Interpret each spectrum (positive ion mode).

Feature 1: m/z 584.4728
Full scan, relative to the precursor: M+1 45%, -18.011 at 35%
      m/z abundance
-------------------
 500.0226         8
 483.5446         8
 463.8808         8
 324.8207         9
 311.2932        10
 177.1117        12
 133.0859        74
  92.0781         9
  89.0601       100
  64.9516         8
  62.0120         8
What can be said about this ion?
Ion formula probably C30H66NO9+. A better scan would help confirm this. Estimated probability 0.73. Retention 15.9 min. CE 30.
Structure candidates for C30H62O9 [M+NH4]+, most likely first: CCCCCCCCCCCCCCOCCOCCOCCOCCOCCOCCOCCOCCO: 0.26; CCCCCCCCOCCOCCOCCOCCOCCOCCOCCOCCOCCCCCC: 0.04; CCCCCCCOCCOCCOCCOCCOCCOCCOCCOCCOCCCCCCC: 0.03; none of these: 0.67
Annotated peaks: 177.1117 = C8H17O4+; 133.0859 = C6H13O3+; 89.0601 = C4H9O2+

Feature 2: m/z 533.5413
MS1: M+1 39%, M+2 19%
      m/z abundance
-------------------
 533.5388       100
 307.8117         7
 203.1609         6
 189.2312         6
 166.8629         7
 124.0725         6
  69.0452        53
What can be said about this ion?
Fragments with one fitting formula: 69.0452 C3H5N2+. Candidate ion formulas, none certain: C35H69N2O+ 0.10. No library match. Retention 15.9 min. CE 30.

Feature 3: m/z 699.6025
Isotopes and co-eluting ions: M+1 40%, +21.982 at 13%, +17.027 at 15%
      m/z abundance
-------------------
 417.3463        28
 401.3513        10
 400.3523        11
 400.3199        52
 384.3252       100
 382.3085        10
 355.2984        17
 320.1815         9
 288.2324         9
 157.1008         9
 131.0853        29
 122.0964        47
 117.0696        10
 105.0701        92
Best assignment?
Ion formula probably C44H79N2O4+. Retention 15.9 min. CE 30.

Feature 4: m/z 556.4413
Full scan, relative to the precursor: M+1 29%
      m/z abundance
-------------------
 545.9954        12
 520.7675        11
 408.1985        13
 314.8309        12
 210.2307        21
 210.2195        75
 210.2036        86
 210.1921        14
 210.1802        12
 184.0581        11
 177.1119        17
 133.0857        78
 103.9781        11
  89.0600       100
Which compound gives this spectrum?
Ion formula C28H62NO9+; adduct and structure open. A better scan would help confirm this. Retention 16.0 min. CE 30.

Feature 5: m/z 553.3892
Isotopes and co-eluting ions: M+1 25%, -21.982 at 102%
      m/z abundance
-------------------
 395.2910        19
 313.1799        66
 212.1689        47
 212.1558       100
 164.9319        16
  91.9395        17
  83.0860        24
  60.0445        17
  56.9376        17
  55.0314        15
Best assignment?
Fragments with one fitting formula: 83.0860 C6H11+, 60.0445 C2H6NO+. No confident formula. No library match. Retention 15.9 min. CE 30.

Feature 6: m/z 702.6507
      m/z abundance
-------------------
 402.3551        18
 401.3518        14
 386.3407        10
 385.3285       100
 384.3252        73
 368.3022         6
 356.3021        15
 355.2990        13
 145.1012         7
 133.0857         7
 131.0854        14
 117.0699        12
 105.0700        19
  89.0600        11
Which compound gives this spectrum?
Fragments with one fitting formula: 145.1012 C11H13+, 133.0857 C6H13O3+, 131.0854 C10H11+, 117.0699 C9H9+, 105.0700 C8H9+, 89.0600 C4H9O2+. No confident formula. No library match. The spectrum may be mixed. Retention 15.9 min. CE 30.

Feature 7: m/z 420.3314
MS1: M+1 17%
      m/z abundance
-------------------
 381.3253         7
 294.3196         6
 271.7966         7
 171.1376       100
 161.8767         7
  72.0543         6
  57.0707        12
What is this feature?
[M+NH4]+ of C22H42O6; a weak lead is Triethylene glycol bis(2-ethylhexanoate), CCCCC(CC)C(=O)OCCOCCOCCOC(=O)C(CC)CCCC or something close to it. Estimated probability 0.53. Retention 15.9 min. CE 30.
Structure candidates for C22H42O6 [M+NH4]+, most likely first: Triethylene glycol bis(2-ethylhexanoate), CCCCC(CC)C(=O)OCCOCCOCCOC(=O)C(CC)CCCC: 0.16; 2-[2-[2-(2-ethylhexanoyloxy)ethoxy]ethoxy]ethyl octanoate, CCCCCCCC(=O)OCCOCCOCCOC(=O)C(CC)CCCC: 0.03; none of these: 0.81
Annotated peaks: 171.1376 = C10H19O2+; 57.0707 = C4H9+

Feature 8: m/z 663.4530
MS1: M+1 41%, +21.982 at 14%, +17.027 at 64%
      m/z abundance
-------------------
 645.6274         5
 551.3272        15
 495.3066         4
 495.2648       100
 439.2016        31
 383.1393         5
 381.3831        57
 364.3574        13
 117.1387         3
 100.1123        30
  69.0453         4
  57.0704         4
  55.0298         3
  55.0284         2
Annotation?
C42H64O4P+; most likely C42H63O4P as [M+H]+. No structure assigned. Retention 15.9 min. CE 30.

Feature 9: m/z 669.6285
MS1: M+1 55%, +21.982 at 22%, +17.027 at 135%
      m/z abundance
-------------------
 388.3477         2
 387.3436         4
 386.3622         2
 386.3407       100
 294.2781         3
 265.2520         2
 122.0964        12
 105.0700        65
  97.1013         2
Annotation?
Ion formula probably C44H81N2O2+. Retention 16.0 min. CE 30.

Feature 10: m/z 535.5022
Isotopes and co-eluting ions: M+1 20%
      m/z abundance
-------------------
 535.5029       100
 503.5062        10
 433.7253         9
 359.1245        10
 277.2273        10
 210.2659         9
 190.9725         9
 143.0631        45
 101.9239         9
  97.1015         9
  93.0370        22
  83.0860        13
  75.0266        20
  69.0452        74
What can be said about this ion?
Fragments with one fitting formula: 97.1015 C7H13+, 83.0860 C6H11+, 69.0452 C3H5N2+. No confident formula. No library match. Retention 15.8 min. CE 30.

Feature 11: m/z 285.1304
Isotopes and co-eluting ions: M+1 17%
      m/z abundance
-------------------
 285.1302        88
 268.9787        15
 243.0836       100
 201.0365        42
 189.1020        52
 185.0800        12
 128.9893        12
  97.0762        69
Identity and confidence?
Mass differences fit C3H6 to 243.0836. Fragments with one fitting formula: 97.0762 C5H9N2+. No confident formula. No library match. Retention 15.9 min. CE 30.

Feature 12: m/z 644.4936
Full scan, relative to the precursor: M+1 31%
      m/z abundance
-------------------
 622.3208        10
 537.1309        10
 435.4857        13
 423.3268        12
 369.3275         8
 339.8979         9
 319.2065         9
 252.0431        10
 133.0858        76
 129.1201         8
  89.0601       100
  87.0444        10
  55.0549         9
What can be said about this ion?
Ion formula probably C32H70NO11+. Class: Organooxygen compounds. Estimated probability 0.72. Retention 16.0 min. CE 30.
Structure candidates for C32H66O11 [M+NH4]+, most likely first: CCCCCCCCCCCCOCCOCCOCCOCCOCCOCCOCCOCCOCCOCCO: 0.10; none of these: 0.90
Annotated peaks: 319.2065 = C23H27O+; 133.0858 = C6H13O3+; 89.0601 = C4H9O2+; 87.0444 = C4H7O2+; 55.0549 = C4H7+

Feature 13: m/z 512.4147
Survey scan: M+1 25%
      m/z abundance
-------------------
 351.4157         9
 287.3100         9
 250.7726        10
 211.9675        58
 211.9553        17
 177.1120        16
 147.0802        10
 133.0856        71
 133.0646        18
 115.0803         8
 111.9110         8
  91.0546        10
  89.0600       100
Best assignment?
Ion formula probably C26H58NO8+. The call may need more than this one scan. Estimated probability 0.73. Retention 15.9 min. CE 30.
Structure candidates for C26H54O8 [M+NH4]+, most likely first: Dodecylheptaglycol, CCCCCCCCCCCCOCCOCCOCCOCCOCCOCCOCCO: 0.45; none of these: 0.55
Annotated peaks: 177.1120 = C8H17O4+; 147.0802 = C10H11O+; 133.0856 = C6H13O3+; 133.0646 = C9H9O+; 91.0546 = C7H7+; 89.0600 = C4H9O2+

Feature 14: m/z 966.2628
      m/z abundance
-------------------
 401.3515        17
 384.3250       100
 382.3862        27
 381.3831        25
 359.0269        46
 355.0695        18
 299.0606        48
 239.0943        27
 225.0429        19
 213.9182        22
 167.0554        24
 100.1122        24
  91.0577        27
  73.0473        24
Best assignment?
Likely siloxane background ion. Estimated probability 0.95. Retention 16.0 min. CE 30.

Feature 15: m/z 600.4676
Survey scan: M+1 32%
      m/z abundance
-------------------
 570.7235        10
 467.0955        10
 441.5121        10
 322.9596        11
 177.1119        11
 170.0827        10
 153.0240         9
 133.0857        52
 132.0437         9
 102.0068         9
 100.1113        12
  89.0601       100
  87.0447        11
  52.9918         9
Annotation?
Likely Polidocanol, CCCCCCCCCCCCOCCOCCOCCOCCOCCOCCOCCOCCOCCO or a close isomer (C30H62O10, [M+NH4]+). Class: Organooxygen compounds. A better scan would help confirm this. Estimated probability 0.76. Retention 15.9 min. CE 30.
Structure candidates for C30H62O10 [M+NH4]+, most likely first: Polidocanol, CCCCCCCCCCCCOCCOCCOCCOCCOCCOCCOCCOCCOCCO: 0.76; none of these: 0.24
Annotated peaks: 177.1119 = C8H17O4+; 133.0857 = C6H13O3+; 89.0601 = C4H9O2+; 87.0447 = C4H7O2+

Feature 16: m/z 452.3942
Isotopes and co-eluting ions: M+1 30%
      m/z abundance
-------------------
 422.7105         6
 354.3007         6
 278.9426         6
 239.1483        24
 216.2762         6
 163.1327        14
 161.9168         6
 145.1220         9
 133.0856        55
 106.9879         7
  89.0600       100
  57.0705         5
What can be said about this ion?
[M+NH4]+ of C24H50O6; a weak lead is CCCCCCCCCCCCCCOCCOCCOCCOCCOCCO or something close to it. Class: Organooxygen compounds. Estimated probability 0.52. Retention 16.0 min. CE 30.
Structure candidates for C24H50O6 [M+NH4]+, most likely first: CCCCCCCCCCCCCCOCCOCCOCCOCCOCCO: 0.42; none of these: 0.58
Annotated peaks: 354.3007 = C21H40NO3+; 239.1483 = C10H23O6+; 163.1327 = C8H19O3+; 145.1220 = C8H17O2+; 57.0705 = C4H9+

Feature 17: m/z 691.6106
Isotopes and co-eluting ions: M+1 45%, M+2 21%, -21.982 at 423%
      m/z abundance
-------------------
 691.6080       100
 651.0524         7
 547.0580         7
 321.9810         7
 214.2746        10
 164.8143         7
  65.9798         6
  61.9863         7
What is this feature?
Ion formula probably C44H80N2NaO2+. This ion alone may not settle the call. Retention 16.0 min. CE 30.

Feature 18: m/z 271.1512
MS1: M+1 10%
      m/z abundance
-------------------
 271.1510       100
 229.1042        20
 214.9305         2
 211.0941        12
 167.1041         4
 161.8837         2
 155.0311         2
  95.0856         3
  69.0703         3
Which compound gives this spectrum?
Mass differences fit C3H6 to 229.1042. Fragments with one fitting formula: 95.0856 C7H11+, 69.0703 C5H9+. Candidate ion formulas, none certain: C12H24NaO5+ 0.15. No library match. Retention 16.0 min. CE 30.

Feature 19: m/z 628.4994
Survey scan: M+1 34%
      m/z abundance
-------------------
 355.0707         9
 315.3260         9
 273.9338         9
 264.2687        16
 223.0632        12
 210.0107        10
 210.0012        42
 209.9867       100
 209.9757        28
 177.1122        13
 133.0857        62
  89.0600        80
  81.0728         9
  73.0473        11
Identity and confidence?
Ion formula probably C32H70NO10+. Retention 15.9 min. CE 30.

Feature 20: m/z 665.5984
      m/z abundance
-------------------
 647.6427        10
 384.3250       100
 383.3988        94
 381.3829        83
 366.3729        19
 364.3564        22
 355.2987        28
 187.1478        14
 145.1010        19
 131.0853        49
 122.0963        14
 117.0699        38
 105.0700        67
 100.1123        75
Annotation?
Fragments with one fitting formula: 145.1010 C11H13+, 131.0853 C10H11+, 122.0963 C8H12N+, 117.0699 C9H9+, 105.0700 C8H9+, 100.1123 C6H14N+. No confident formula. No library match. The spectrum may be mixed. Retention 15.8 min. CE 30.

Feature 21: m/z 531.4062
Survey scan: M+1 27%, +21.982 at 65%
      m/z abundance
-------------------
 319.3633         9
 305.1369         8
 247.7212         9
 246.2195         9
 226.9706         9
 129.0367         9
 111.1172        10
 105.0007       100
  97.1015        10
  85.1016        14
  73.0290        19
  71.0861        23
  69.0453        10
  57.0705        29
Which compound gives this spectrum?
Ion formula probably C30H59O5S+. Estimated probability 0.66. Retention 15.9 min. CE 30.
Structure candidates for C30H58O5S [M+H]+, most likely first: Didodecyl 3,3'-sulphinylbispropionate, CCCCCCCCCCCCOC(=O)CC[S+]([O-])CCC(=O)OCCCCCCCCCCCC: 0.14; CCCCCCCCCCCCOC(=O)CCSCCC(=O)OCCCCCCCCCCCCO (in silico): 0.03; none of these: 0.83
Annotated peaks: 129.0367 = C6H9OS+; 111.1172 = C8H15+; 105.0007 = C3H5O2S+; 97.1015 = C7H13+; 85.1016 = C6H13+; 73.0290 = C3H5O2+; 71.0861 = C5H11+; 57.0705 = C4H9+

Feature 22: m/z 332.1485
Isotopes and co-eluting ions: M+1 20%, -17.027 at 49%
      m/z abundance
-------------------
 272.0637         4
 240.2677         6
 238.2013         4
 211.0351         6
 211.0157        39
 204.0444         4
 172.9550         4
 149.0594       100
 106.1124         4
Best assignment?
Ion formula probably C18H22NO5+. Estimated probability 0.66. Retention 15.9 min. CE 30.
Annotated peaks: 149.0594 = C9H9O2+

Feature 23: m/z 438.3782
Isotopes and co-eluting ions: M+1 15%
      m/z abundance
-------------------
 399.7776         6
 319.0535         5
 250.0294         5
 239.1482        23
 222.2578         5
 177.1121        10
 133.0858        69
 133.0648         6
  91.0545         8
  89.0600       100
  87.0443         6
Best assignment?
C23H52NO6+; most likely C23H48O6 as [M+NH4]+. No structure assigned. Estimated probability 0.87. Retention 15.9 min. CE 30.
Structure candidates for C23H48O6 [M+NH4]+, most likely first: 2-[2-[2-[2-(2-tridecoxyethoxy)ethoxy]ethoxy]ethoxy]ethanol, CCCCCCCCCCCCCOCCOCCOCCOCCOCCO: 0.13; CCCCCCCCCCCC(C)OCCOCCOCCOCCOCCO (in silico): 0.08; CCCCCCCC(CCCCC)OCCOCCOCCOCCOCCO: 0.03; none of these: 0.76
Annotated peaks: 133.0648 = C9H9O+; 91.0545 = C7H7+; 87.0443 = C4H7O2+

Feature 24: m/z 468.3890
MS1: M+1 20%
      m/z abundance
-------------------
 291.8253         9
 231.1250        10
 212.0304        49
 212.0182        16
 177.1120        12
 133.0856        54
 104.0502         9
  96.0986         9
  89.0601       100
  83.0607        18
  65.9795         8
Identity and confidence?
Ion formula probably C24H54NO7+. Estimated probability 0.69. Retention 15.9 min. CE 30.
Structure candidates for C24H50O7 [M+NH4]+, most likely first: Hexaethylene glycol monododecyl ether, CCCCCCCCCCCCOCCOCCOCCOCCOCCOCCO: 0.30; none of these: 0.70

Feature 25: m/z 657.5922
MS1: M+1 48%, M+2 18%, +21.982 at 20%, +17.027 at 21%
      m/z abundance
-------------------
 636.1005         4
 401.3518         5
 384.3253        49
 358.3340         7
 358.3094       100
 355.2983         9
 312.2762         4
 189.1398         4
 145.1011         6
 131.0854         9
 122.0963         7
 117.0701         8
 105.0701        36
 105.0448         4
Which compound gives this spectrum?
Ion formula probably C42H77N2O3+. Retention 16.0 min. CE 30.

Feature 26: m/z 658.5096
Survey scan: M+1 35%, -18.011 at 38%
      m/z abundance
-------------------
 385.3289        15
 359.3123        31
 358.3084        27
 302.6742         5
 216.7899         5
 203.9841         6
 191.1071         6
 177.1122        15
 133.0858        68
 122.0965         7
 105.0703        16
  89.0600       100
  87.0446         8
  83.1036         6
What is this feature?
Ion formula probably C33H72NO11+. Estimated probability 0.53. Retention 15.9 min. CE 30.
Structure candidates for C33H68O11 [M+NH4]+, most likely first: C13-Alcohol-10-ethoxylate, CCCCCCCCCCCCCOCCOCCOCCOCCOCCOCCOCCOCCOCCOCCO: 0.30; none of these: 0.70
Annotated peaks: 191.1071 = C12H15O2+; 177.1122 = C8H17O4+; 133.0858 = C6H13O3+; 105.0703 = C8H9+; 89.0600 = C4H9O2+; 87.0446 = C4H7O2+

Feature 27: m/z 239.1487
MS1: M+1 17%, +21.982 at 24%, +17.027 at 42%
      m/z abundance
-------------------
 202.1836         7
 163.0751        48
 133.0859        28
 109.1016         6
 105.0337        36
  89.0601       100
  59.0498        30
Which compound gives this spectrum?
[M+H]+ of C10H22O6; a weak lead is pentaethylene glycol, OCCOCCOCCOCCOCCO or something close to it. Estimated probability 0.62. Retention 15.9 min. CE 30.
Structure candidates for C10H22O6 [M+H]+, most likely first: pentaethylene glycol, OCCOCCOCCOCCOCCO: 0.26; none of these: 0.74
Annotated peaks: 133.0859 = C6H13O3+; 109.1016 = C8H13+; 105.0337 = C7H5O+; 89.0601 = C4H9O2+; 59.0498 = C3H7O+

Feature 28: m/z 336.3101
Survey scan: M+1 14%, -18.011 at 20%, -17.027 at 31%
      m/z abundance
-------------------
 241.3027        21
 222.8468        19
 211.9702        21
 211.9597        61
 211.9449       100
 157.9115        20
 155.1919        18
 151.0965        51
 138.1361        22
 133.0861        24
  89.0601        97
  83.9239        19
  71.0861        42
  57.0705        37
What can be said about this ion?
Ion formula probably C18H42NO4+. Much of the strong signal is not assigned to this ion. Retention 15.9 min. CE 30.

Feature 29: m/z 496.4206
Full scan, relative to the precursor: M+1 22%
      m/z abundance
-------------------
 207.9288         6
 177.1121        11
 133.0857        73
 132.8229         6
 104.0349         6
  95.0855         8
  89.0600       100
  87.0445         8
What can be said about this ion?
[M+NH4]+ of C26H54O7; a weak lead is 3,6,9,12,15,18-Hexaoxadotriacontan-1-ol, CCCCCCCCCCCCCCOCCOCCOCCOCCOCCOCCO or something close to it. Estimated probability 0.52. Retention 15.9 min. CE 30.
Structure candidates for C26H54O7 [M+NH4]+, most likely first: 3,6,9,12,15,18-Hexaoxadotriacontan-1-ol, CCCCCCCCCCCCCCOCCOCCOCCOCCOCCOCCO: 0.28; none of these: 0.72
Annotated peaks: 95.0855 = C7H11+; 87.0445 = C4H7O2+

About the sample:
Acquired on: Thermo Q Exactive HF-X Orbitrap
Method: reversed phase C30, polarity switching
Run type: pooled QC
Run details: sample source: Plasma VLDL Fraction; chromatography: Reversed phase; Thermo Accucore C30 (150 x 2.1 mm, 2.6 µm); material: Blood (plasma)
Data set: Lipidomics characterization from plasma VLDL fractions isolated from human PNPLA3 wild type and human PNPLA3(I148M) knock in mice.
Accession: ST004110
